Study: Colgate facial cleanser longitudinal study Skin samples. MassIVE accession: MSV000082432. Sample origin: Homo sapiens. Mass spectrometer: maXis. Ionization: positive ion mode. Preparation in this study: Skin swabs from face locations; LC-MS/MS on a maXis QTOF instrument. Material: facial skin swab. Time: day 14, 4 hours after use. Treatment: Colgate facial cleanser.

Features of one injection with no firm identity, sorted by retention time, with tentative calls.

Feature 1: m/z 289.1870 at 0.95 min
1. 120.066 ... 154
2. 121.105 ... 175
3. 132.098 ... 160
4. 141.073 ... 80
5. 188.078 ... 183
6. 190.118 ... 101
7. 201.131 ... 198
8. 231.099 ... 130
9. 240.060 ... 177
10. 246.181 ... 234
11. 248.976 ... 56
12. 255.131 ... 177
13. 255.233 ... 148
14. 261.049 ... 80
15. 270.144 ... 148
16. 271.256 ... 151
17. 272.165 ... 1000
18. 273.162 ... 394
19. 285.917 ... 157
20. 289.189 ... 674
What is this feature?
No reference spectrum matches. Formula: undetermined. Losses from the precursor: HNCO to 246.181. Low-mass fragments fit 120.066 C4H10NO3+.

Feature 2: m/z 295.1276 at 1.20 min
1. 86.095 ... 123
2. 120.082 ... 375 <C8H10N+>
3. 121.096 ... 135
4. 136.081 ... 222
5. 157.119 ... 105
6. 161.130 ... 166
7. 166.086 ... 926 <C9H12NO2+>
8. 203.039 ... 62
9. 213.190 ... 191
10. 227.251 ... 129
11. 232.095 ... 283 <C13H14NO3+ loss of CH5NO2>
12. 235.166 ... 89
13. 245.216 ... 163
14. 249.122 ... 219 <C13H17N2O3+ loss of CH2O2>
15. 251.075 ... 145
16. 255.228 ... 151
17. 259.124 ... 120
18. 271.089 ... 132
19. 277.120 ... 129 <C14H17N2O4+ loss of H2O>
20. 278.093 ... 160
21. 278.128 ... 191
22. 295.128 ... 1000 <C14H19N2O5+ precursor>
What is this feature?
[M+H]+ of C14H18N2O5; a weak lead is Glutamylphenylalanine, NC(CCC(=O)NC(Cc1ccccc1)C(=O)O)C(=O)O or something close to it. Class: Carboxylic acids and derivatives.
Ranked candidates for C14H18N2O5 [M+H]+: 43% Glutamylphenylalanine, NC(CCC(=O)NC(Cc1ccccc1)C(=O)O)C(=O)O | 7% CC(=O)NC(CO)C(=O)NC(Cc1ccccc1)C(=O)O | 50% something else

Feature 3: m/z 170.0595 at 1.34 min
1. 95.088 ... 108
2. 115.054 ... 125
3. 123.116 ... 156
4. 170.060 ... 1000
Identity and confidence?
Best ion formula, uncertain: C11H8NO+.

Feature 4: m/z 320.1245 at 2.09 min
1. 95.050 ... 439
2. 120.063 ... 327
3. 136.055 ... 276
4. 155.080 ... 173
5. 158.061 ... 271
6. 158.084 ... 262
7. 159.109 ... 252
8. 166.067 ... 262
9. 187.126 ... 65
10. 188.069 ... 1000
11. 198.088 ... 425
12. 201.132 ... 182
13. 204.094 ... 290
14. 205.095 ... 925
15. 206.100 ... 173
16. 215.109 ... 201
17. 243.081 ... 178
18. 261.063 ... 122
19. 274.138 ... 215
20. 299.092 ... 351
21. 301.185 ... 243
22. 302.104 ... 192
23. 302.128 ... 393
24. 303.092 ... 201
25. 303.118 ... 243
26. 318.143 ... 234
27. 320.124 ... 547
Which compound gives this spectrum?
Best ion formula, uncertain: C15H18N3O5+.

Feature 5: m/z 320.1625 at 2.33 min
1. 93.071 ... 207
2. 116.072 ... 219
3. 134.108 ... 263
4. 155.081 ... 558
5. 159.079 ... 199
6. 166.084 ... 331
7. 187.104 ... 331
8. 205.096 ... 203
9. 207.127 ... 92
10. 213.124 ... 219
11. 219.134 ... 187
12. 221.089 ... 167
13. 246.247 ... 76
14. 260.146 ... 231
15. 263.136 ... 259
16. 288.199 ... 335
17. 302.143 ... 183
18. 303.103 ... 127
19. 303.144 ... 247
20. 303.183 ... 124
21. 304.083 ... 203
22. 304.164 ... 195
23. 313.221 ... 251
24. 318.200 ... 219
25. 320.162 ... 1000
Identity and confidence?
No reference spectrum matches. Formula: undetermined. Low-mass fragments fit 116.072 C5H10NO2+, 93.071 C7H9+.

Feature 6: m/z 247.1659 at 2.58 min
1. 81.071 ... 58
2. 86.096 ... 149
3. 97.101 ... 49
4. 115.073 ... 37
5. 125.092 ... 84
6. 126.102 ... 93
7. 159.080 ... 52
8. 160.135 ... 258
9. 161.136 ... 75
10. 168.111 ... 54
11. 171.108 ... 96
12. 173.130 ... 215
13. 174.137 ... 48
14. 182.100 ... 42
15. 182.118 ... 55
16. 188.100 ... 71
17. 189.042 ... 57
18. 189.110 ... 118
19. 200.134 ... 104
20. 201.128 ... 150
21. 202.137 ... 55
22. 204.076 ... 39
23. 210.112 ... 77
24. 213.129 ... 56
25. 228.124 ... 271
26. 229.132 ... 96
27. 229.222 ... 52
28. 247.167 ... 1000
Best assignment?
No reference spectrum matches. Formula: undetermined. Low-mass fragments fit 97.101 C7H13+, 86.096 C5H12N+, 81.071 C6H9+. Commonly read as 86.096 (leucine or isoleucine immonium), though other structures fit.

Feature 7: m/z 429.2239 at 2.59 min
1. 88.038 ... 84 <C3H6NO2+>
2. 103.033 ... 78
3. 104.069 ... 75
4. 130.059 ... 74
5. 159.084 ... 72
6. 166.082 ... 68
7. 187.078 ... 82
8. 201.087 ... 67
9. 204.123 ... 78 <C9H18NO4+>
10. 226.107 ... 1000 <C11H16NO4+>
11. 227.116 ... 78
12. 233.112 ... 128
13. 247.145 ... 65
14. 252.133 ... 100
15. 257.075 ... 91 <C8H14N2NaO6+>
16. 260.196 ... 59
17. 267.178 ... 76
18. 269.002 ... 60
19. 274.147 ... 63
20. 280.171 ... 57
21. 299.215 ... 76
22. 312.218 ... 93 <C17H30NO4+>
23. 325.119 ... 63
24. 356.150 ... 83
25. 410.194 ... 133
26. 413.175 ... 72
27. 415.253 ... 172
28. 427.296 ... 62
Which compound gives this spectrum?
[2M+Na]+ of C9H17NO4; a weak lead is 3-hydroxypropionyl leucine, CC(C)CC(NC(=O)CCO)C(=O)O or something close to it. This ion alone may not settle the call.

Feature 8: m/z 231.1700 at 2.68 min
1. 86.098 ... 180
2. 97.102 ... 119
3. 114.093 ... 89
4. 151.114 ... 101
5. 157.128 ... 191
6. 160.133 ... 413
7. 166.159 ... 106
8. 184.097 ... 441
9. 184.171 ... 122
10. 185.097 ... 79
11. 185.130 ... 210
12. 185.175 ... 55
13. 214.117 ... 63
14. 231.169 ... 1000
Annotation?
Best ion formula, uncertain: C11H23N2O3+. The call may need more than this one scan.

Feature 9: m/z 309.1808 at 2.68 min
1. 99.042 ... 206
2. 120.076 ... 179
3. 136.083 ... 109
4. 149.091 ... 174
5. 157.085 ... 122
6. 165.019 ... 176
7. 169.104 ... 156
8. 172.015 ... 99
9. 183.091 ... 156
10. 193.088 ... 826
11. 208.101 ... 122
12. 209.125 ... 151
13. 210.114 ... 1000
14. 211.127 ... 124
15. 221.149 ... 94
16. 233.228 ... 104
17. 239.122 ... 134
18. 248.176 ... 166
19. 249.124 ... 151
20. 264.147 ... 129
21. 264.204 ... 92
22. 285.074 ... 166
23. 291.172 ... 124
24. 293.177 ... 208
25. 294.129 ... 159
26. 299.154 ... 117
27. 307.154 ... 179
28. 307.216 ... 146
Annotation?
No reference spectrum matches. Candidate ion formulas, none certain: C16H25N2O4+ 0.70. The first would be C16H24N2O4 as [M+H]+. Assuming C16H25N2O4+: assigned ions: 291.172 C16H23N2O3+, 249.124 C13H17N2O3+, 221.149 C9H21N2O4+, 210.114 C11H16NO3+, 193.088 C11H13O3+, 165.019 C8H5O4+, 157.085 C8H13O3+. Losses from the precursor: H2O to 291.172.

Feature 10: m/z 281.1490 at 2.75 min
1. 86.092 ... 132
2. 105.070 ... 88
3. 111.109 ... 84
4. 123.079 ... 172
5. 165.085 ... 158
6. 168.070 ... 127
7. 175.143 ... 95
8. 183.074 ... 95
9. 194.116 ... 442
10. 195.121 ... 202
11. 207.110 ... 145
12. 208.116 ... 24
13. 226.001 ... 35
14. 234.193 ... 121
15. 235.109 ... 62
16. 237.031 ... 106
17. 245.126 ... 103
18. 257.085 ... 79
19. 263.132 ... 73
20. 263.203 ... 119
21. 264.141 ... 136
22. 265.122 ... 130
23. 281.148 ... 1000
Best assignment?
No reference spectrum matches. Formula: undetermined. Losses from the precursor: C2H6O to 235.109. Low-mass fragments fit 105.070 C8H9+.

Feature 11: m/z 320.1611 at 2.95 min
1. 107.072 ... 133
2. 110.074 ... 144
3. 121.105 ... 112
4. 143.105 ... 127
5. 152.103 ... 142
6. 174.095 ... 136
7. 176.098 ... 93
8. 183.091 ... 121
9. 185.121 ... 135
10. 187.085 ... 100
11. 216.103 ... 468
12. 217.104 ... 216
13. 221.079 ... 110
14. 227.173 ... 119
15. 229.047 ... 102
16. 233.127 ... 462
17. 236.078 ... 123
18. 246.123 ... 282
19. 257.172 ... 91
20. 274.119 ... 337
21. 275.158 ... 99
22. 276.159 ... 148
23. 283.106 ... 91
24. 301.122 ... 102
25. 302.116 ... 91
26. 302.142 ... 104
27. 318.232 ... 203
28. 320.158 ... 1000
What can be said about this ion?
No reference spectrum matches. Candidate ion formulas, none certain: C16H22N3O4+ 0.10. Losses from the precursor: C2H6O to 274.119.

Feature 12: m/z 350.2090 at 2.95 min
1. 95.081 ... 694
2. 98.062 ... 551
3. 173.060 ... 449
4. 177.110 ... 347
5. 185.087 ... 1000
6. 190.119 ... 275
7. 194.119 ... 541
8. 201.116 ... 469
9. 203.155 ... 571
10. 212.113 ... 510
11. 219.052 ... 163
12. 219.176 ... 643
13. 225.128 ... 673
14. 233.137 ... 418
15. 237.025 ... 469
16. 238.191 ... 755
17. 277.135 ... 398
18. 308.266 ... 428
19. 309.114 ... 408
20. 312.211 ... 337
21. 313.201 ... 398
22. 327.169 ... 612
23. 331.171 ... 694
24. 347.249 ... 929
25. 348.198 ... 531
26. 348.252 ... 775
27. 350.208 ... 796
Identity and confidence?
Best ion formula, uncertain: C18H28N3O4+. This scan alone may not settle the call.

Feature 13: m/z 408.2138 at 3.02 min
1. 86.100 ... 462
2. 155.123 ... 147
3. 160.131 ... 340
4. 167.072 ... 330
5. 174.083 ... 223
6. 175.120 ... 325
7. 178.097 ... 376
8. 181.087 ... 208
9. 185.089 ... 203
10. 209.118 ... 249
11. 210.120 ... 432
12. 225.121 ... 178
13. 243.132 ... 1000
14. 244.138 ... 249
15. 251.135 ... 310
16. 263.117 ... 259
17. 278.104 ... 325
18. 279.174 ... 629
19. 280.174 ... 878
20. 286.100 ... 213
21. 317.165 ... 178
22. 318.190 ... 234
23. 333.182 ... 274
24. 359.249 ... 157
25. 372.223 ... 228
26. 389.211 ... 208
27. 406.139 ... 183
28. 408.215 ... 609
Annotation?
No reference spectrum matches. Formula: undetermined. Losses from the precursor: C2H5NO2 to 333.182, C5H7NO3 to 279.174.

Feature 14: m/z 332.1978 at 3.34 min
1. 85.103 ... 37
2. 86.095 ... 49
3. 120.083 ... 61
4. 127.092 ... 58
5. 134.047 ... 38
6. 138.072 ... 54
7. 149.060 ... 74 <C9H9O2+>
8. 159.095 ... 108
9. 165.083 ... 38
10. 167.071 ... 36 <C9H11O3+>
11. 167.115 ... 42
12. 172.113 ... 36 <C12H14N+>
13. 174.092 ... 70 <C11H12NO+>
14. 187.093 ... 38
15. 194.119 ... 40 <C11H16NO2+>
16. 199.171 ... 47
17. 216.104 ... 125
18. 217.103 ... 75 <C17H13+>
19. 217.156 ... 67 <C10H21N2O3+>
20. 218.106 ... 44
21. 233.128 ... 683 <C13H17N2O2+ loss of C5H9NO>
22. 255.097 ... 49
23. 258.164 ... 37
24. 286.150 ... 46
25. 313.215 ... 46
26. 315.168 ... 47
27. 330.198 ... 36
28. 332.199 ... 1000 <C18H26N3O3+ precursor>
Which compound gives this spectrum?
Best ion formula, uncertain: C18H26N3O3+.
Ranked candidates for C18H25N3O3 [M+H]+: 20% CC(C)CNC(=O)n1c(=O)oc2cc(C3CCN(C)CC3)ccc21 | 80% something else

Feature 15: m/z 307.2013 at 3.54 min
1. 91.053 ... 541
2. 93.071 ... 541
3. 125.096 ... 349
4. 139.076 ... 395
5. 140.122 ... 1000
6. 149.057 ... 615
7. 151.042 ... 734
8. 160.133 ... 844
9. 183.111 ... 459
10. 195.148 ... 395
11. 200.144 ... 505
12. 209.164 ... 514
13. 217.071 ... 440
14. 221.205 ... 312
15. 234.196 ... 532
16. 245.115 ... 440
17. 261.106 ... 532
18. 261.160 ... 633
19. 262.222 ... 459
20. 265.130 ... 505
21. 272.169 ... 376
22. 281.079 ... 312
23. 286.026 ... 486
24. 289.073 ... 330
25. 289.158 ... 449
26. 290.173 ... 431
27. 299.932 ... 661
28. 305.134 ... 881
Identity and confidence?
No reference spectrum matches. Formula: undetermined. Losses from the precursor: C2H6O to 261.160. Low-mass fragments fit 93.071 C7H9+.

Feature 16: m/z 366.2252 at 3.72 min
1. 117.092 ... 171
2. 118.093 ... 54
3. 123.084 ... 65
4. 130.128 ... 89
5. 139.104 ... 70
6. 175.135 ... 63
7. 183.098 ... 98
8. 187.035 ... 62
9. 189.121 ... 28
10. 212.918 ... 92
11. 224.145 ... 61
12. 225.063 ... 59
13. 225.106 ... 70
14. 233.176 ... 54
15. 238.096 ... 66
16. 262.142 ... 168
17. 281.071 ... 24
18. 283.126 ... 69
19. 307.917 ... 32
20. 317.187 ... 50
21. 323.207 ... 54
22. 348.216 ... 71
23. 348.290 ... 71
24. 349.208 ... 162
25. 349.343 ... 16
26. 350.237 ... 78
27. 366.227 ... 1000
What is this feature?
Best ion formula, uncertain: C20H32NO5+. This scan alone may not settle the call.

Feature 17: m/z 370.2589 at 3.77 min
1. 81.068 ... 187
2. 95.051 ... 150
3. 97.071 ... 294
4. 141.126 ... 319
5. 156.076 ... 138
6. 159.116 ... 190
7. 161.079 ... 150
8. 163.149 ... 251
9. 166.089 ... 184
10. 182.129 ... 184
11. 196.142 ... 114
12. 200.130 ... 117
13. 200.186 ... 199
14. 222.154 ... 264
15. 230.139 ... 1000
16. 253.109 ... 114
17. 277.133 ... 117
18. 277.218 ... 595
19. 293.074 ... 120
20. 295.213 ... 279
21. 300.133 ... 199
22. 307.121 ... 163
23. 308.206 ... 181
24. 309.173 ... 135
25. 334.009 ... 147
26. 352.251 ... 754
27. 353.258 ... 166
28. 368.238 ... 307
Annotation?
Best ion formula, uncertain: C20H36NO5+.

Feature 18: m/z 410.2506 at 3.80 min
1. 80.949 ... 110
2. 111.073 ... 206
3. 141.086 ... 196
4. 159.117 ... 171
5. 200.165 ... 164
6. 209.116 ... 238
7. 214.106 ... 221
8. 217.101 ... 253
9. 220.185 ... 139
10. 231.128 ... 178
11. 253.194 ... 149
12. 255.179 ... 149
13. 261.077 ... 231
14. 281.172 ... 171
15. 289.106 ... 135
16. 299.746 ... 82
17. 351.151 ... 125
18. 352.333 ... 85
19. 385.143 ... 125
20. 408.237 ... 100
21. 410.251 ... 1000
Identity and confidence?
Best ion formula, uncertain: C20H37NNaO6+. This ion alone may not settle the call.

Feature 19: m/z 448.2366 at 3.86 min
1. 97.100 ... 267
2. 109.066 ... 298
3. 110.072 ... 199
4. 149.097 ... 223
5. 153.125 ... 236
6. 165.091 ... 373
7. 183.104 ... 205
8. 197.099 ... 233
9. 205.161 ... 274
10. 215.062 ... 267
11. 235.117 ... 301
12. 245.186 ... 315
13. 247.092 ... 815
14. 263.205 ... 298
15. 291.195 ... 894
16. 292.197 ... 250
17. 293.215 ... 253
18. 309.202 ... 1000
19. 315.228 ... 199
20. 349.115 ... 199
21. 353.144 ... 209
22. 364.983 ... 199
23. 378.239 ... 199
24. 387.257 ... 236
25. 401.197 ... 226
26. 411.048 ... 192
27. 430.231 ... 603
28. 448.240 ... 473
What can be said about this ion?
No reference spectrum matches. Formula: undetermined. Low-mass fragments fit 109.066 C7H9O+, 97.100 C7H13+.
